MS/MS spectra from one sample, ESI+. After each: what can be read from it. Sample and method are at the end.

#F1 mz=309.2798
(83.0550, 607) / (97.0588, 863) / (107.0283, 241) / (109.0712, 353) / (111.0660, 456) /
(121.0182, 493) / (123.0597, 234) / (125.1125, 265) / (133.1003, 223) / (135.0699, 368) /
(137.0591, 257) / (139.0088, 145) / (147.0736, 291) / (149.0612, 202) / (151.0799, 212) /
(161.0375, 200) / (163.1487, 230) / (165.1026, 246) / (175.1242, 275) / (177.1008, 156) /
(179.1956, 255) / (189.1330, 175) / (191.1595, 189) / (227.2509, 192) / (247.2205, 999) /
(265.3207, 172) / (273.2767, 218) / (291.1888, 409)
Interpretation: Tentative composition C20H37O2+. Some main peaks are unassigned, so the spectrum may be mixed. Observed at 10.8 min.

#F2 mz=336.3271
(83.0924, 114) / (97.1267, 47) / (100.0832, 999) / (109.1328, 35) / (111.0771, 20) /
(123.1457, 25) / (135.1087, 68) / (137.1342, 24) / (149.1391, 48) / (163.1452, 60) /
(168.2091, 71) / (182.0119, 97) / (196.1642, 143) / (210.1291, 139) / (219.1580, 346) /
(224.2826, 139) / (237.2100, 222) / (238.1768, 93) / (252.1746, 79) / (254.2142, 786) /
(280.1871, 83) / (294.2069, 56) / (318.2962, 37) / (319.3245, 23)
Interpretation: Tentative composition C22H42NO+. A better scan would help confirm this. Some main peaks are unassigned, so the spectrum may be mixed. Observed at 10.8 min.

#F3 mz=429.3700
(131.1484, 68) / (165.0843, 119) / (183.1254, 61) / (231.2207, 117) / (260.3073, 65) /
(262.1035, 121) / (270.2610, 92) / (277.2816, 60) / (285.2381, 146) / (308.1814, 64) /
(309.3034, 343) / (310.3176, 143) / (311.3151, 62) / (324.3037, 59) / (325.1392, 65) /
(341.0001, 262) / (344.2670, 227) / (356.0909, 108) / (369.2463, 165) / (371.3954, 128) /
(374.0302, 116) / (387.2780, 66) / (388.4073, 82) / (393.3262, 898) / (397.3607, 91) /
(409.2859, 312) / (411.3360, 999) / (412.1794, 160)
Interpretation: Candidate ion formulas, none certain: C24H49N2O4+, score 0.19. Observed at 10.9 min.

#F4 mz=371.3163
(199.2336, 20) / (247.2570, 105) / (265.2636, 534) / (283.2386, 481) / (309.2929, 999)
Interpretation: Tentative composition C22H43O4+. A better scan would help confirm this. Some main peaks are unassigned, so the spectrum may be mixed. Observed at 10.9 min.

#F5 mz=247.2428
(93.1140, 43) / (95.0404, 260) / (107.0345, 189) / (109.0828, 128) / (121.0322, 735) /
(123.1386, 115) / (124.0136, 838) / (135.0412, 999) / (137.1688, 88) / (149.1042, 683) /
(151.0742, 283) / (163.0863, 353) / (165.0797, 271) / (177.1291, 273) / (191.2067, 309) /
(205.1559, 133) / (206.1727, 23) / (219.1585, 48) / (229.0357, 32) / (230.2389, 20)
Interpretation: Composition C18H31+; not identified further. A better scan would help confirm this. Some main peaks are unassigned, so the spectrum may be mixed. Observed at 10.9 min.

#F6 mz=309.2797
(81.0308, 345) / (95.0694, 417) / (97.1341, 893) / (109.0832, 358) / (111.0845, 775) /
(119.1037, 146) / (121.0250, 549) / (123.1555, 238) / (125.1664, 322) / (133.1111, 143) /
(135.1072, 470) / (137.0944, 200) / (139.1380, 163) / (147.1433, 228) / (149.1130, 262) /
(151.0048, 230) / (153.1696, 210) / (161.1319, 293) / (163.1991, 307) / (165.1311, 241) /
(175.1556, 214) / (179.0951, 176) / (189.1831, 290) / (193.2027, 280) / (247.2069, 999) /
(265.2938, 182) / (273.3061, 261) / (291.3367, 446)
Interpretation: Tentative composition C20H37O2+. Some main peaks are unassigned, so the spectrum may be mixed. Observed at 11.0 min.

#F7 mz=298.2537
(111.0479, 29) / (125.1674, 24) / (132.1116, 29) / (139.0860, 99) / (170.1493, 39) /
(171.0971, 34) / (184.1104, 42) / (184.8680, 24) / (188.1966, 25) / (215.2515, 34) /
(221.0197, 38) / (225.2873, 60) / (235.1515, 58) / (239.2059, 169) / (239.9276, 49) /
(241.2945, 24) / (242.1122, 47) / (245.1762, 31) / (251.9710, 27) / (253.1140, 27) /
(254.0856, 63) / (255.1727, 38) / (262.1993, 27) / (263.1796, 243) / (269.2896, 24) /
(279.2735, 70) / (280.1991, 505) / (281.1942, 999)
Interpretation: Tentative composition C21H32N+. A better scan would help confirm this. Some main peaks are unassigned, so the spectrum may be mixed. Observed at 11.0 min.

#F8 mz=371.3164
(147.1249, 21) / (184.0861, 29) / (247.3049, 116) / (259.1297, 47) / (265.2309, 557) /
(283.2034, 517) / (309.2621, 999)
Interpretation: Composition C22H43O4+; not identified further. A better scan would help confirm this. Some main peaks are unassigned, so the spectrum may be mixed. Observed at 11.1 min.

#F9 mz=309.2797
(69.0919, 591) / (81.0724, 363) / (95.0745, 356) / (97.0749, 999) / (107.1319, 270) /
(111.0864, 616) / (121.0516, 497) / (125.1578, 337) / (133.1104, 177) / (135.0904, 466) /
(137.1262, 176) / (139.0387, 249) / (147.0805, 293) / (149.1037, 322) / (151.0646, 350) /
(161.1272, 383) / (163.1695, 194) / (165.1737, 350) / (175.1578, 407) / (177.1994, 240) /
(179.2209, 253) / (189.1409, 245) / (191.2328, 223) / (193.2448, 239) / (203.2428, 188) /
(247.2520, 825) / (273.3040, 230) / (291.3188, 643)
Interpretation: Tentative composition C20H37O2+. Some main peaks are unassigned, so the spectrum may be mixed. Observed at 11.1 min.

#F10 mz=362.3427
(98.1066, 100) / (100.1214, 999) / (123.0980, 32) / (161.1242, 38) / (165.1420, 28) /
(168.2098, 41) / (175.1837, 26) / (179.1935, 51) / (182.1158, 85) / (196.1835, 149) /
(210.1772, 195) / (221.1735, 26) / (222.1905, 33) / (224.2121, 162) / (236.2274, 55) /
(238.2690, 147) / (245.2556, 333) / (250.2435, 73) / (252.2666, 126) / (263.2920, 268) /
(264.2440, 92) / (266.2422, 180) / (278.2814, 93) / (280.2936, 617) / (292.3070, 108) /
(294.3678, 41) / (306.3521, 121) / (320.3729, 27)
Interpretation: Tentative composition C24H44NO+. Some main peaks are unassigned, so the spectrum may be mixed. Observed at 11.4 min.

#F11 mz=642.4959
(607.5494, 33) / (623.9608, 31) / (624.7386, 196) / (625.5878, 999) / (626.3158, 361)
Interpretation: Composition C36H68NO8+; not identified further. A better scan would help confirm this. Some main peaks are unassigned, so the spectrum may be mixed. Observed at 11.4 min.

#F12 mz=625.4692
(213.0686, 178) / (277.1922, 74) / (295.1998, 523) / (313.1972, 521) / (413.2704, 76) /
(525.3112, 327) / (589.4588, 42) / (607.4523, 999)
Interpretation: Composition C36H65O8+; not identified further. Another ion of the same compound would help confirm this. Observed at 11.4 min.

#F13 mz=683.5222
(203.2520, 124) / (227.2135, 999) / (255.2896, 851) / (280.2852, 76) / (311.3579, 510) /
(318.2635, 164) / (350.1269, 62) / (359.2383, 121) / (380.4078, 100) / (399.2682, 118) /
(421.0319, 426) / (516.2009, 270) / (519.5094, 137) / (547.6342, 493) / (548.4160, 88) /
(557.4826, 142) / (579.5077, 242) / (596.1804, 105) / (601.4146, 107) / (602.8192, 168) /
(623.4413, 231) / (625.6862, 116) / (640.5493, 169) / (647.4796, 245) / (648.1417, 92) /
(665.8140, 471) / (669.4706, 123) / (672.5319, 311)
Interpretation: Composition C38H71N2O8+; not identified further. Another ion of the same compound would help confirm this. Observed at 11.5 min.

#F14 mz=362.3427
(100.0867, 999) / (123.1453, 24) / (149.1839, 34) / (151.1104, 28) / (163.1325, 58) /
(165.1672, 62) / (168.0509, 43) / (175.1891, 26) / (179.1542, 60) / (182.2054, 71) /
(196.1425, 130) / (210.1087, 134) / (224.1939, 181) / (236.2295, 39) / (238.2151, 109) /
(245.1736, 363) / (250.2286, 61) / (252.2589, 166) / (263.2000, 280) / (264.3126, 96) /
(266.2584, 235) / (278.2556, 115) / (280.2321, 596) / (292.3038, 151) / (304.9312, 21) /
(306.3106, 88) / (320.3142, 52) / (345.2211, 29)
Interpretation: Tentative composition C24H44NO+. A better scan would help confirm this. Some main peaks are unassigned, so the spectrum may be mixed. Observed at 11.5 min.

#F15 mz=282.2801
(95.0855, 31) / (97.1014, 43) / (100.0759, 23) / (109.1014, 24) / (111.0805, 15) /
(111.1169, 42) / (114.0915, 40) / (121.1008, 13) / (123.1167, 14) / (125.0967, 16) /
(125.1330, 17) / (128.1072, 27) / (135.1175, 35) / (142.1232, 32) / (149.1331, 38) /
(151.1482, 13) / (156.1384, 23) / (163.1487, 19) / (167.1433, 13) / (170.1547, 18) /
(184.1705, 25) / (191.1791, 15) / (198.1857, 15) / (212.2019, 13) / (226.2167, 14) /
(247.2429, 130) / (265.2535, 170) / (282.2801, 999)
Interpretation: A weak lead: FA 18:1 amide, C18H35NO, [M+H]+. Observed at 11.6 min.
Annotated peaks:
  95.0855 C7H11+ (C11H25NO lost)
  97.1014 C7H13+ (C11H23NO lost)
  100.0759 C5H10NO+ (C13H26 lost)
  109.1014 C8H13+ (C10H23NO lost)
  111.0805 C7H11O+ (C11H25N lost)
  111.1169 C8H15+ (C10H21NO lost)
  114.0915 C6H12NO+ (C12H24 lost)
  121.1008 C9H13+ (C9H23NO lost)
  123.1167 C9H15+ (C9H21NO lost)
  125.0967 C8H13O+ (C10H23N lost)
  125.1330 C9H17+ (C9H19NO lost)
  128.1072 C7H14NO+ (C11H22 lost)
  135.1175 C10H15+ (C8H21NO lost)
  142.1232 C8H16NO+ (C10H20 lost)
  149.1331 C11H17+ (C7H19NO lost)
  151.1482 C11H19+ (C7H17NO lost)
  156.1384 C9H18NO+ (C9H18 lost)
  167.1433 C11H19O+ (C7H17N lost)
  170.1547 C10H20NO+ (C8H16 lost)
  184.1705 C11H22NO+ (C7H14 lost)
  198.1857 C12H24NO+ (C6H12 lost)
  212.2019 C13H26NO+ (C5H10 lost)
  226.2167 C14H28NO+ (C4H8 lost)
  247.2429 C18H31+ (H2O + NH3 lost)
  265.2535 C18H33O+ (NH3 lost)
  282.2801 precursor

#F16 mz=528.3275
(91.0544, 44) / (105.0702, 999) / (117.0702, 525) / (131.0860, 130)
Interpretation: Candidate ion formulas, none certain: C38H42NO+, score 0.71. Top candidate: [M+H]+ of C38H41NO. If C38H42NO+: main product ions: 131.0860 C10H11+, 117.0702 C9H9+, 105.0702 C8H9+, 91.0544 C7H7+. Observed at 11.6 min.

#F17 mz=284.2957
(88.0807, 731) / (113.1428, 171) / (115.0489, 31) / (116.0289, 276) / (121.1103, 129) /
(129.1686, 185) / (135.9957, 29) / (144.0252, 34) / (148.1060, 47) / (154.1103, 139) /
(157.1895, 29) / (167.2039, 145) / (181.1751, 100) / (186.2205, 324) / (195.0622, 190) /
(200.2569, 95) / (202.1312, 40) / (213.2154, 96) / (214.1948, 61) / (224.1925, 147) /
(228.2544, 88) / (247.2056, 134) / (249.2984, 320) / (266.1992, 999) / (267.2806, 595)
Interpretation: Tentative composition C18H38NO+. Some main peaks are unassigned, so the spectrum may be mixed. Observed at 11.7 min.

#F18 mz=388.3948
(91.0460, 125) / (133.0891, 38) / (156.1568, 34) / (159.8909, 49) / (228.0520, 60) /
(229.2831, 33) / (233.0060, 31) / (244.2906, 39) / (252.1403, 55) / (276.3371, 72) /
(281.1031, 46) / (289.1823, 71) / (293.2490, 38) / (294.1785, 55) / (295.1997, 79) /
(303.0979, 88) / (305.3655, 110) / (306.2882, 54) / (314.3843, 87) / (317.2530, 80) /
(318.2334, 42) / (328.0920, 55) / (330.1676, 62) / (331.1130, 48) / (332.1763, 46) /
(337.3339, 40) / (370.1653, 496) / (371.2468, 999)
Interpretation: Tentative composition C27H50N+. Observed at 11.7 min.

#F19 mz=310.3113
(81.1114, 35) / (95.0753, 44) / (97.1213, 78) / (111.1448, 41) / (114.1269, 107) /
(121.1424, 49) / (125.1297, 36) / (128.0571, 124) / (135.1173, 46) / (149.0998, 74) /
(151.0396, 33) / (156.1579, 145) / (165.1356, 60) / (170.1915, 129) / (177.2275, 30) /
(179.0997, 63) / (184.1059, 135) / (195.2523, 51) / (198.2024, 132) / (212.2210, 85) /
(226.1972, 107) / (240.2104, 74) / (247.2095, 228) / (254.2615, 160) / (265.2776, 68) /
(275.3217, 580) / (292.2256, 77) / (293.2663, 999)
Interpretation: Tentative composition C20H40NO+. A better scan would help confirm this. Some main peaks are unassigned, so the spectrum may be mixed. Observed at 11.8 min.

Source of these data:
Organism or sample type: Homo sapiens
Instrument: LTQ Orbitrap Velos
Preparation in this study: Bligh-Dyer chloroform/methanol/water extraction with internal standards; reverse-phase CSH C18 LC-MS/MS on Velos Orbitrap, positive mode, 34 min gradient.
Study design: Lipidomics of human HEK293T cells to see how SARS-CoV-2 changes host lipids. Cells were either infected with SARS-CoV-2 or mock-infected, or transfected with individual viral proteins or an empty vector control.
Treatment: mock infection
Material: cells
Strain: HEK293T-ACE2
Dataset: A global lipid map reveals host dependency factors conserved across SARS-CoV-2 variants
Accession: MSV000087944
